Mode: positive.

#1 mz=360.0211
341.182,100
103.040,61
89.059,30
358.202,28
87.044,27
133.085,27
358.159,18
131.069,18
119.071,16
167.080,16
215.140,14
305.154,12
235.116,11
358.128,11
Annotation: Small ions: 103.040 C4H7O3+, 89.059 C4H9O2+, 87.044 C4H7O2+. No confident formula. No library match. It comes off at 145 s.

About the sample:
Species: Homo sapiens
Instrument: maXis impact HD
Material: stool (fecal swab)
Method: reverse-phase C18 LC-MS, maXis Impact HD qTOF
Extract: 90% ethanol-water
Project: American Gut Phase 1 - Metabolomics
Repository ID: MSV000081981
